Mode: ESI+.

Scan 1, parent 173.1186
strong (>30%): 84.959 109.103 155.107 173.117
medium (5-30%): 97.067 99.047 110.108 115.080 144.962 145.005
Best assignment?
Precursor loses H2O to 155.107, CH2O2 + H2O to 109.103. By mass alone: 155.107 C9H15O2+. Elutes at 62 s.

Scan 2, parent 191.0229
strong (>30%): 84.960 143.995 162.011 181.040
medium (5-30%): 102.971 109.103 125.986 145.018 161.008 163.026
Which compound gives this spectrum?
Precursor loses CH2O2 to 145.018. Elutes at 66 s.

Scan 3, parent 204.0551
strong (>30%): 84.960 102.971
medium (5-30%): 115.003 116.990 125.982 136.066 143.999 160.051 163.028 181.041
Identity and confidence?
No annotation. Elutes at 76 s.

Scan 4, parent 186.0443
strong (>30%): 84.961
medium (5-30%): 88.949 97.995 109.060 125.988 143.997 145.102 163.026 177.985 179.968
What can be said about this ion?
Precursor loses C3H6 to 143.997. Elutes at 81 s.

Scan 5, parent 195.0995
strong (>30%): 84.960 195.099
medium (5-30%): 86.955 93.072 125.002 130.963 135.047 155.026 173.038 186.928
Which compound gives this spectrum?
Ion formula probably C9H16NaO3+. This ion alone may not settle the call. Much of the strong signal is not assigned to this ion. Elutes at 85 s.

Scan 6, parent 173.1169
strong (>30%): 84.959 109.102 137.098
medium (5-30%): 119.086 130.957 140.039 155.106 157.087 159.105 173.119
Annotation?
C9H17O3+; most likely C9H16O3 as [M+H]+. No structure assigned. Elutes at 85 s.

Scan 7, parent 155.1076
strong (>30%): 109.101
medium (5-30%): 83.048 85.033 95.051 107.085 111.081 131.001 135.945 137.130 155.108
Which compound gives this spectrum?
Ion formula probably C9H15O2+. This ion alone may not settle the call. Elutes at 87 s.

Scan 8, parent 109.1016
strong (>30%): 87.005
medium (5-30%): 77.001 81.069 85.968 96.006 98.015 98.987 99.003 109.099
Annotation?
Ion formula probably C8H13+. A better scan would help confirm this. Much of the strong signal is not assigned to this ion. Elutes at 140 s.

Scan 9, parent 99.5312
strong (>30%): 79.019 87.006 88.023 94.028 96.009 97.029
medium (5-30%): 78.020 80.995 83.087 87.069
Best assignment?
No confident match or formula. Elutes at 146 s.

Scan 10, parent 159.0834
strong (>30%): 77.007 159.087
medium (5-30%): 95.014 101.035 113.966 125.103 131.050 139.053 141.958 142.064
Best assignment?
Not annotated. Elutes at 153 s.

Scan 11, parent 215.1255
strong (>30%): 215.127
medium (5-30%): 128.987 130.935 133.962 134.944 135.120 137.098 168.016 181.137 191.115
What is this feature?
Precursor loses H2S to 181.137. Elutes at 162 s.

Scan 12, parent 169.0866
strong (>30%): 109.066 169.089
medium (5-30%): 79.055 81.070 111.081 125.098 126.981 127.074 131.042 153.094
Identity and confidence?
Precursor loses CO2 to 125.098, C2H4O2 to 109.066. By mass alone: 111.081 C7H11O+, 81.070 C6H9+. Elutes at 162 s.

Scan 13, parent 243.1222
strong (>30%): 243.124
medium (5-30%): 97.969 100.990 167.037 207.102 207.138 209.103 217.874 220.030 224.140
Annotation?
Precursor loses 2 H2O to 207.102. Elutes at 199 s.

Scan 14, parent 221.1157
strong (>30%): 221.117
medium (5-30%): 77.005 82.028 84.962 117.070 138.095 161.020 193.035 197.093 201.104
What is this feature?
By mass alone: 117.070 C9H9+. Elutes at 217 s.

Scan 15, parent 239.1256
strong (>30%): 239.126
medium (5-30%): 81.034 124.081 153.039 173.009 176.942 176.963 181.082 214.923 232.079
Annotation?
No confident match or formula. Elutes at 224 s.

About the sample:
MS platform: maXis 4G
Run type: blank
Project: Nobel twin study blood plasma
